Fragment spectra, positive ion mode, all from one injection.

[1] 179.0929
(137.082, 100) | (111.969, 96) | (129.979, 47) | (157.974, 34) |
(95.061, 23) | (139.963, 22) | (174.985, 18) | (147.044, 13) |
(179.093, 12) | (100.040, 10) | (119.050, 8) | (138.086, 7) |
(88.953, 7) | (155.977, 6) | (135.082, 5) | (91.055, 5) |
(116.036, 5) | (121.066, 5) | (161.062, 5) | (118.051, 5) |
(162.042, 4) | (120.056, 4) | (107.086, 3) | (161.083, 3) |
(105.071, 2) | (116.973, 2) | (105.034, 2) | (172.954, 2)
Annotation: Neutral losses: C2H2O to 137.082. Ion formula probably C8H11N4O+. A better scan would help confirm this. Much of the strong signal is not assigned to this ion. Retention 10 s.

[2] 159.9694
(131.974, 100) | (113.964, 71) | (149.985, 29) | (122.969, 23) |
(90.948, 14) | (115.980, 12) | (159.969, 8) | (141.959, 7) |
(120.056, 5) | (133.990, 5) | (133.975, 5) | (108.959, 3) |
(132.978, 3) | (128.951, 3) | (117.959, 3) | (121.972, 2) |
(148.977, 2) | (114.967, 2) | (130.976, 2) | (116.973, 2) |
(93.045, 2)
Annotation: Likely inorganic or metal-containing ion. (p = 0.80). Retention 6 s.

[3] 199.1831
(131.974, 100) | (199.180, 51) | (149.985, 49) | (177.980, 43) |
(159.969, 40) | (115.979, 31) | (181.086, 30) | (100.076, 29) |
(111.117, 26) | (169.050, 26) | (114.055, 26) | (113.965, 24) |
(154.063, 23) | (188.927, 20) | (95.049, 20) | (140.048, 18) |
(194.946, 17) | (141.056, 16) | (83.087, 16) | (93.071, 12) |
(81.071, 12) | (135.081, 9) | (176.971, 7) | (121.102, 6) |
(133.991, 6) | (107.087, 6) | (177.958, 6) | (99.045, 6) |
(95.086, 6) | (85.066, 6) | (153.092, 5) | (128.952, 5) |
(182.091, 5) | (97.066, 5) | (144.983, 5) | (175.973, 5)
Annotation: Unassigned. Retention 11 s.

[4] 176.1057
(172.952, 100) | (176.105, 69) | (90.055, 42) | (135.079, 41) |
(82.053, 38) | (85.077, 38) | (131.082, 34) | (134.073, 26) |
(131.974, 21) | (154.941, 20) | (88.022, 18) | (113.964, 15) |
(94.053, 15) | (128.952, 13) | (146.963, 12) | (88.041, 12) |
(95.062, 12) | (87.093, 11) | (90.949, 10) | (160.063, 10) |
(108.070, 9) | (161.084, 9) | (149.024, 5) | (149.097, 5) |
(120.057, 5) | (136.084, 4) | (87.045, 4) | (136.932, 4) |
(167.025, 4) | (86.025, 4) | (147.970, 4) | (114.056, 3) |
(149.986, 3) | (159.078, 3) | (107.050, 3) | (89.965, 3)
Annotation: No annotation. Retention 10 s.

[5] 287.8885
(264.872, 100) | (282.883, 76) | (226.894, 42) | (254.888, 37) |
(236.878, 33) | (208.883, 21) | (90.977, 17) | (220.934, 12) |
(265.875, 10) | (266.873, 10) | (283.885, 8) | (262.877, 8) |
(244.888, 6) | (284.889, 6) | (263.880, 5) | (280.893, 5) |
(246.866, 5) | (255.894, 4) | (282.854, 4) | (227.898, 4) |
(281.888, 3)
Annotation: Likely inorganic or metal-containing ion. (p = 0.80). Retention 15 s.

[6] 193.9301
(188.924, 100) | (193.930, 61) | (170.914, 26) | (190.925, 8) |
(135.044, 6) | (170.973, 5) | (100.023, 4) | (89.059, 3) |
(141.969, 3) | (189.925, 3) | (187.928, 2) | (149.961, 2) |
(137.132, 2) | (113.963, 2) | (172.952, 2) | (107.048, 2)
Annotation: Likely inorganic or metal-containing ion. (p = 0.80). Retention 4 s.

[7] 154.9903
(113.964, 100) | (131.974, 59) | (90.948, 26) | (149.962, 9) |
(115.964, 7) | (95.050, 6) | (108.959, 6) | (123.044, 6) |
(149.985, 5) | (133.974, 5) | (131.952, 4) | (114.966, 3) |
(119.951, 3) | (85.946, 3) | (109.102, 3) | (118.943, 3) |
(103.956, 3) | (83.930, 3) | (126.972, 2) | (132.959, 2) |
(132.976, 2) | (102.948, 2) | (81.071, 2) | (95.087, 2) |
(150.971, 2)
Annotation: Likely inorganic or metal-containing ion. (p = 0.80). Retention 10 s.

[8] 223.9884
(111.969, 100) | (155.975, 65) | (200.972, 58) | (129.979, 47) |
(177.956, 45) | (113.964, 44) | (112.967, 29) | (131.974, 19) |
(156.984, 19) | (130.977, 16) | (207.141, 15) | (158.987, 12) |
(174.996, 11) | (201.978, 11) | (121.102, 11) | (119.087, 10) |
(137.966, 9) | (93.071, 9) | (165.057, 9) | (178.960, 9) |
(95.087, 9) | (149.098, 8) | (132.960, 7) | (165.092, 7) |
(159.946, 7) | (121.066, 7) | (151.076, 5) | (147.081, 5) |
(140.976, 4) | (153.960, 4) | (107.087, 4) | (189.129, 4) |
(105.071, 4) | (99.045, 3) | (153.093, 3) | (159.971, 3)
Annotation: Likely inorganic or metal-containing ion. (p = 0.80). Retention 11 s.

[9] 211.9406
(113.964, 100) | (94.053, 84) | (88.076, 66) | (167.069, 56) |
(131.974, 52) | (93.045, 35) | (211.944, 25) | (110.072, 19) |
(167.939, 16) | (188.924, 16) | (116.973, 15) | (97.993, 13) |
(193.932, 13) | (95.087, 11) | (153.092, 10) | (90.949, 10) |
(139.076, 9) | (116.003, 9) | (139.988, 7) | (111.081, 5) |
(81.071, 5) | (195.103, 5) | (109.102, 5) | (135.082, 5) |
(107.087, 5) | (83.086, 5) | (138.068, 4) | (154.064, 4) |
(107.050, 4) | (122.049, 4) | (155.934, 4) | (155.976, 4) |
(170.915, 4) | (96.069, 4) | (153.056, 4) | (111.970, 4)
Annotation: Neutral losses: HPO3 to 131.974, H3PO4 to 113.964. Retention 8 s.

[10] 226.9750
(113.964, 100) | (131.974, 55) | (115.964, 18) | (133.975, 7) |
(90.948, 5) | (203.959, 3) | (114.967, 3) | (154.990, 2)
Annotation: Likely inorganic or metal-containing ion. (p = 0.80). Retention 9 s.

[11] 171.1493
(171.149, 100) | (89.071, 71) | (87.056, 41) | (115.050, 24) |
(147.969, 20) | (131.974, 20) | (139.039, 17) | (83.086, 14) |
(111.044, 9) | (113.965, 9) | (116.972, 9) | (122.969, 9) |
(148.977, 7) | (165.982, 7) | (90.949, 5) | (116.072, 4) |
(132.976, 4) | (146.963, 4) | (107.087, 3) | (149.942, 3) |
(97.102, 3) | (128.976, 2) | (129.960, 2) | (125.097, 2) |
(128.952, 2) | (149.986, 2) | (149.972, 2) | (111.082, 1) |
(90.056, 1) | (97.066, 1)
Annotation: Ion C9H19N2O+, likely [M+H]+ of C9H18N2O; structure open. (p = 0.71). Retention 9 s.

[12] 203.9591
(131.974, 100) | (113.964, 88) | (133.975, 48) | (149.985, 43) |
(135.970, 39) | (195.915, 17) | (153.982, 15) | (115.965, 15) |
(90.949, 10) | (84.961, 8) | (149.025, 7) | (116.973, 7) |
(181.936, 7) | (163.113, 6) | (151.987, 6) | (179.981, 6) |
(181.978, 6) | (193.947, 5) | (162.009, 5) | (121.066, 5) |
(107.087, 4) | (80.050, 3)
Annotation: Likely inorganic or metal-containing ion. (p = 0.80). Retention 3 s.

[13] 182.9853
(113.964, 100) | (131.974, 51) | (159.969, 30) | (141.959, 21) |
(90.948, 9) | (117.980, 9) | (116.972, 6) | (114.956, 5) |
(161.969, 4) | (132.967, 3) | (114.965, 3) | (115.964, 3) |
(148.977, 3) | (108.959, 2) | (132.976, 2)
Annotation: Likely inorganic or metal-containing ion. (p = 0.80). Retention 8 s.

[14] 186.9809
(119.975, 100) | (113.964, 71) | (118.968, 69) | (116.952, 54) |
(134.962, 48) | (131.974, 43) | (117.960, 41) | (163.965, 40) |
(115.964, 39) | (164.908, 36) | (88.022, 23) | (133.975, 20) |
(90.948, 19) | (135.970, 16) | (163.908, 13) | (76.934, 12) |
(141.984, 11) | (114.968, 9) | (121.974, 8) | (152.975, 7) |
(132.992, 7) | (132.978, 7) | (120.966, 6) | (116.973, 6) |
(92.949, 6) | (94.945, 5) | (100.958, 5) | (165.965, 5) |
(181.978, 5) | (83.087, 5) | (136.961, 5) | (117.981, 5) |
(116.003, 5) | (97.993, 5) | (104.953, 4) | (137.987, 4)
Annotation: Likely inorganic or metal-containing ion. (p = 0.80). Retention 8 s.

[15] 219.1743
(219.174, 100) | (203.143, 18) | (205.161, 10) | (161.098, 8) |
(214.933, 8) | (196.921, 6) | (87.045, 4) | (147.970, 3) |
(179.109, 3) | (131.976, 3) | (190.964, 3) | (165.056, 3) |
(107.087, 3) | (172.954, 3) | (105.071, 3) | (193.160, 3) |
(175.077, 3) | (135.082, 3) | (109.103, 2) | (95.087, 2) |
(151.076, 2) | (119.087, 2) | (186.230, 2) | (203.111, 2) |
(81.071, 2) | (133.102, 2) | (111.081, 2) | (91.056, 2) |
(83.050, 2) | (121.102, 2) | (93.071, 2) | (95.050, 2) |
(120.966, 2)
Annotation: Composition C15H23O+; not identified further. A better scan would help confirm this. Retention 10 s.

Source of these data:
Listed for the study as a whole: Homo sapiens, environmental samples
MS platform: Orbitrap (Q-Exactive)
Study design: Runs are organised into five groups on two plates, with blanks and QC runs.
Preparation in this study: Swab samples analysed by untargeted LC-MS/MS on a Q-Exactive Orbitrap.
This injection: material: swab
